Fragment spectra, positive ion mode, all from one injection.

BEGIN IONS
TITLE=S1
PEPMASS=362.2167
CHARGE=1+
99.044 100 C5H7O2+
97.064 71 C6H9O+
113.059 52 C6H9O2+
101.059 42 C5H9O2+
115.075 39 C6H11O2+
123.080 35 C8H11O+
111.080 31 C7H11O+
109.101 19 C8H13+
157.085 18 C8H13O3+
131.070 15 C6H11O3+
132.138 12
141.091 11 C8H13O2+
137.096 11 C9H13O+
93.070 11 C7H9+
127.076 9 C7H11O2+
139.074 9 C8H11O2+
95.085 9 C7H11+
133.141 9
307.936 9
109.065 9 C7H9O+
284.926 8
119.087 8
152.110 8
174.166 8
218.828 7
253.133 7
156.169 7
END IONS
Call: Ion C17H32NO7+, likely [M+NH4]+ of C17H28O7; structure open. (p = 0.79). Elutes at 7.1 min.

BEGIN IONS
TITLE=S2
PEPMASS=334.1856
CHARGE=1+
97.064 100 C6H9O+
99.044 92 C5H7O2+
113.060 74 C6H9O2+
131.070 71 C6H11O3+
169.086 70 C9H13O3+ loss of C6H15NO4
115.075 65 C6H11O2+
101.059 64 C5H9O2+
123.080 45 C8H11O+
215.127 45 C11H19O4+ loss of C4H9NO3
95.085 37 C7H11+
111.080 31 C7H11O+
109.065 28 C7H9O+
121.101 27 C9H13+
241.275 25
316.188 23
137.097 21 C9H13O+ loss of C6H15NO6
160.085 21
141.053 20
91.053 20 C7H7+
127.075 19 C7H11O2+
185.941 19
163.145 18
316.152 17 C15H24O7+•
123.915 16
178.062 15 C10H10O3+•
END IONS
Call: Ion C15H28NO7+, likely [M+NH4]+ of C15H24O7; structure open. This scan alone may not settle the call. (p = 0.75). Elutes at 7.1 min.

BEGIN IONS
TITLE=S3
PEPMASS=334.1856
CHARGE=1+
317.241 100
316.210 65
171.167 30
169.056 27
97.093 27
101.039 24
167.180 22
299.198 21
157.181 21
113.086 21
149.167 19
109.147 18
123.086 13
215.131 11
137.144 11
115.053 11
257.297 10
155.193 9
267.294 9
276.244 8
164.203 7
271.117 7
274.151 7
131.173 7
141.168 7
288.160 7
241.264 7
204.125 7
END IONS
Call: Composition C15H28NO7+; not identified further. This scan alone may not settle the call. Some main peaks are unassigned, so the spectrum may be mixed. Elutes at 7.1 min.

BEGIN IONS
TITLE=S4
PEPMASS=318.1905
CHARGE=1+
99.044 100 C5H7O2+
97.064 43 C6H9O+
157.086 40 C8H13O3+ loss of C7H15NO3
115.075 37 C6H11O2+
101.059 15 C5H9O2+
113.059 12 C6H9O2+
318.186 9
123.080 7 C8H11O+ loss of C7H17NO5
141.091 7 C8H13O2+ loss of C7H15NO4
95.085 7 C7H11+
169.085 5 C9H13O3+ loss of C6H15NO3
145.050 5 C6H9O4+ loss of C9H19NO2
137.096 5 C9H13O+ loss of C6H15NO5
109.065 4 C7H9O+
111.044 4 C6H7O2+
127.075 4
142.099 4
109.101 4
121.101 4
165.091 4
125.060 4
143.070 3
111.080 3
139.075 3
276.006 3
END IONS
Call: Ion C15H28NO6+, likely [M+NH4]+ of C15H24O6; structure open. (p = 0.87). Elutes at 7.1 min.
Structure candidates for C15H24O6 [M+NH4]+, most likely first: 11% CC=COC1C(C2COC(C)(C)O2)OC2OC(C)(C)OC21 | 89% not listed

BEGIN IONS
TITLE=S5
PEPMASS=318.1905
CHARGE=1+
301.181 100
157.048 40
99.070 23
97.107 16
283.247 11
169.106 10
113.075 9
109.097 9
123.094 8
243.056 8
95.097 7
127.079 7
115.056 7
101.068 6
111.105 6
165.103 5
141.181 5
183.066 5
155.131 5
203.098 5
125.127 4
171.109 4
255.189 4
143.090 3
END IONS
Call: Composition C15H28NO6+; not identified further. This scan alone may not settle the call. Some main peaks are unassigned, so the spectrum may be mixed. Elutes at 7.1 min.

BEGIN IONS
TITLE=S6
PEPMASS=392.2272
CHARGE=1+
99.044 100 C5H7O2+
97.065 83 C6H9O+
113.060 61 C6H9O2+
149.023 59 C8H5O3+
115.075 48 C6H11O2+
109.101 37 C8H13+
123.117 34 C9H15+
123.081 33 C8H11O+
95.085 32 C7H11+
111.080 31 C7H11O+
101.059 30 C5H9O2+
109.064 27 C7H9O+
169.090 24
150.028 22
374.304 21
358.197 17 C18H30O7+•
360.399 16
112.931 16
125.095 16 C8H13O+
374.255 16
175.002 16
137.133 15 C10H17+
228.241 15
269.764 15
196.059 13
113.139 13
END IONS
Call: Best ion formula, uncertain: C18H34NO8+. (p = 0.58). Elutes at 7.2 min.

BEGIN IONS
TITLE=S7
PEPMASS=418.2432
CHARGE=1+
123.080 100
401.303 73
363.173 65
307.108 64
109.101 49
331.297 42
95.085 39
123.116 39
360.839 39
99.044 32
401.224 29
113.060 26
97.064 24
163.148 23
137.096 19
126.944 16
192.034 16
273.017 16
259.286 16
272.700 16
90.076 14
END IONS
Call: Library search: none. No formula scored well. Small ions: 163.148 C12H19+, 137.096 C9H13O+, 123.116 C9H15+, 123.080 C8H11O+, 113.060 C6H9O2+, 109.101 C8H13+, 99.044 C5H7O2+, 97.064 C6H9O+, 95.085 C7H11+. Elutes at 7.2 min.

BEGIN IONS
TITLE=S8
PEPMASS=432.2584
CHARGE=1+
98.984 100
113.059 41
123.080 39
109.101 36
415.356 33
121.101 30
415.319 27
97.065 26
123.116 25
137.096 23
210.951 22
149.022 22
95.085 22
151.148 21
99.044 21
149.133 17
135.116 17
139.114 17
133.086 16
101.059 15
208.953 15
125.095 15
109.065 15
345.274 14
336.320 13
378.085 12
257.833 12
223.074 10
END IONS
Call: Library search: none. No formula scored well. Small ions: 151.148 C11H19+, 149.133 C11H17+, 137.096 C9H13O+, 135.116 C10H15+, 133.086 C6H13O3+, 123.116 C9H15+, 123.080 C8H11O+, 121.101 C9H13+, 113.059 C6H9O2+, 109.101 C8H13+, 109.065 C7H9O+, 101.059 C5H9O2+, 99.044 C5H7O2+, 97.065 C6H9O+, 95.085 C7H11+. Possible markers: 133.086 (polyethylene glycol unit). Elutes at 7.2 min.

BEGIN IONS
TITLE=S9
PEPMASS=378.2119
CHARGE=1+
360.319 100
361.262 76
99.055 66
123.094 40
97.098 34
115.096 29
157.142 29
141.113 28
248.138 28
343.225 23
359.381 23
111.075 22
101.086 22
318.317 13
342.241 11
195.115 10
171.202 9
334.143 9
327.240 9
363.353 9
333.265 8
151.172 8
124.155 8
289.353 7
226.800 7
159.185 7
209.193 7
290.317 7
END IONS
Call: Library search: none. No formula scored well. Small ions: 159.185 C9H23N2+, 141.113 C6H13N4+, 99.055 C4H7N2O+. Elutes at 7.3 min.

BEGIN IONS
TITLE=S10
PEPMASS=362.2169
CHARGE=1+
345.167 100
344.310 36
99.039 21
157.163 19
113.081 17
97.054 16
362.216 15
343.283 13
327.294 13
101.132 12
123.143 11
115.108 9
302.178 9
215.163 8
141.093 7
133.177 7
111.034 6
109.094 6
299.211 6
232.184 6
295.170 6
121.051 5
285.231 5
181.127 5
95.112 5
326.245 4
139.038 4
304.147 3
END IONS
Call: Composition C17H32NO7+; not identified further. This scan alone may not settle the call. Some main peaks are unassigned, so the spectrum may be mixed. Elutes at 7.3 min.

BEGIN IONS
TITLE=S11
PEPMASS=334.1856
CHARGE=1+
97.064 100 C6H9O+
99.044 86 C5H7O2+
113.060 73 C6H9O2+
101.059 71 C5H9O2+
115.075 59 C6H11O2+
215.127 55 C11H19O4+ loss of C4H9NO3
123.080 55 C8H11O+
131.070 44 C6H11O3+
241.272 41
316.188 38
149.059 32 C9H9O2+ loss of C6H19NO5
111.044 26 C6H7O2+
169.085 26 C9H13O3+ loss of C6H15NO4
326.811 22
111.080 21 C7H11O+
150.125 20
325.318 19
152.120 19
316.228 19
301.050 18
167.942 17
93.086 16
248.016 16
127.073 15
END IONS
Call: Ion C15H28NO7+, likely [M+NH4]+ of C15H24O7; structure open. This scan alone may not settle the call. (p = 0.75). Elutes at 7.3 min.

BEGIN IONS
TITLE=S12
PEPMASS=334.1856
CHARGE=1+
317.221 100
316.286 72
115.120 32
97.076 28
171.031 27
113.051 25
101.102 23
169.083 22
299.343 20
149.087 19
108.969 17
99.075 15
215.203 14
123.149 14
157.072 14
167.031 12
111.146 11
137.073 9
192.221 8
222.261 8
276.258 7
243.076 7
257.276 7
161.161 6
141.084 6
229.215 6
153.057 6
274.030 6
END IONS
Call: Composition C15H28NO7+; not identified further. This scan alone may not settle the call. Some main peaks are unassigned, so the spectrum may be mixed. Elutes at 7.3 min.

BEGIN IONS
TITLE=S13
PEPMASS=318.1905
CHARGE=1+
99.044 100 C5H7O2+
157.086 45 C8H13O3+ loss of C7H15NO3
97.064 43 C6H9O+
115.075 38 C6H11O2+
101.059 15 C5H9O2+
113.059 12 C6H9O2+
123.080 10 C8H11O+ loss of C7H17NO5
95.085 7 C7H11+
141.091 6 C8H13O2+ loss of C7H15NO4
145.049 6 C6H9O4+ loss of C9H19NO2
169.086 6 C9H13O3+ loss of C6H15NO3
111.080 6 C7H11O+
111.044 5 C6H7O2+
109.065 4 C7H9O+
137.096 4 C9H13O+ loss of C6H15NO5
165.091 4
109.101 4
143.070 3
121.101 3
203.092 3
125.060 3
153.091 3
127.075 3
END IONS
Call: Ion C15H28NO6+, likely [M+NH4]+ of C15H24O6; structure open. (p = 0.87). Elutes at 7.3 min.
Structure candidates for C15H24O6 [M+NH4]+, most likely first: 11% CC=COC1C(C2COC(C)(C)O2)OC2OC(C)(C)OC21 | 89% not listed

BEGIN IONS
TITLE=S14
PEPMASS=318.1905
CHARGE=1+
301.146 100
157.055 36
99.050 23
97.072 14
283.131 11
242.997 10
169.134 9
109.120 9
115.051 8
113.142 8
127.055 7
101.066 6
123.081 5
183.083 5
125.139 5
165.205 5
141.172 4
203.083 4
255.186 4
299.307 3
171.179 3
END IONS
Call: Composition C15H28NO6+; not identified further. This scan alone may not settle the call. Some main peaks are unassigned, so the spectrum may be mixed. Elutes at 7.3 min.

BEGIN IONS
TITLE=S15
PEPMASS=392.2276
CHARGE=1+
99.044 100 C5H7O2+
149.023 65 C8H5O3+
97.065 64 C6H9O+
113.060 54 C6H9O2+
115.075 44 C6H11O2+
123.117 37 C9H15+
101.059 37 C5H9O2+
123.080 35 C8H11O+
157.086 32 C8H13O3+
109.101 32 C8H13+
127.075 29 C7H11O2+
150.026 26
374.306 25
139.076 25 C8H11O2+
131.070 24 C6H11O3+
95.085 22 C7H11+
278.244 20
111.080 19 C7H11O+
207.800 17
211.196 16
125.125 15
124.848 15
259.203 14
98.856 13
275.162 13
END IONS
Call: Best ion formula, uncertain: C18H34NO8+. This scan alone may not settle the call. (p = 0.77). Elutes at 7.3 min.

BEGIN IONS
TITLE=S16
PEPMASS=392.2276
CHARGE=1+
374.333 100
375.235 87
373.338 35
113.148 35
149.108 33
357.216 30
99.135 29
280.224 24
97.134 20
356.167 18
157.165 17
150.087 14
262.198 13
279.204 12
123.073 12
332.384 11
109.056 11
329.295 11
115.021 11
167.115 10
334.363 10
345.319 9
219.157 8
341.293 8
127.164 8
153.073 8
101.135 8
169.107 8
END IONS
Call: Best ion formula, uncertain: C18H34NO8+. This scan alone may not settle the call. Some main peaks are unassigned, so the spectrum may be mixed. Elutes at 7.3 min.

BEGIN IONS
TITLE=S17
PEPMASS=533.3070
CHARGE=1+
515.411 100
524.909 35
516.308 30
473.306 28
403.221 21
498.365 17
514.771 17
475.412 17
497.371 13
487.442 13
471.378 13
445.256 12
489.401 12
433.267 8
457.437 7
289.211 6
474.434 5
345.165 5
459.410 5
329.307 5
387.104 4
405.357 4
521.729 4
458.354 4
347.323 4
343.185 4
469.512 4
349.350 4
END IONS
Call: Best ion formula, uncertain: C30H45O8+. This scan alone may not settle the call. Some main peaks are unassigned, so the spectrum may be mixed. Elutes at 7.4 min.

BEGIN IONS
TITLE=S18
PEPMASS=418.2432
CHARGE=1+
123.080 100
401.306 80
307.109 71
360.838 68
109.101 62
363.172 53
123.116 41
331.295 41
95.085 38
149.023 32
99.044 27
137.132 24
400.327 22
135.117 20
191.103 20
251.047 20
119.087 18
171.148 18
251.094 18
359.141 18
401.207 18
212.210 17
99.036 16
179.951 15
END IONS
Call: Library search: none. No formula scored well. Small ions: 137.132 C10H17+, 135.117 C10H15+, 123.116 C9H15+, 123.080 C8H11O+, 109.101 C8H13+, 95.085 C7H11+. Elutes at 7.4 min.

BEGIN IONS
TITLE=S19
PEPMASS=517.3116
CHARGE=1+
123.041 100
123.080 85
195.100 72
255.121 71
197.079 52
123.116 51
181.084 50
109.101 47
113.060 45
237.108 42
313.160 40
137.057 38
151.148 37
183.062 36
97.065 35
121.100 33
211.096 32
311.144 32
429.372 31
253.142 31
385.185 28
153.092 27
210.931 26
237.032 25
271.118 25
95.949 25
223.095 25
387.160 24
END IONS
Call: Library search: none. No formula scored well. Small ions: 151.148 C11H19+, 123.116 C9H15+, 123.080 C8H11O+, 121.100 C9H13+, 113.060 C6H9O2+, 109.101 C8H13+, 97.065 C6H9O+. Elutes at 7.4 min.

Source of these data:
Instrument: LTQ Velos ETD
Run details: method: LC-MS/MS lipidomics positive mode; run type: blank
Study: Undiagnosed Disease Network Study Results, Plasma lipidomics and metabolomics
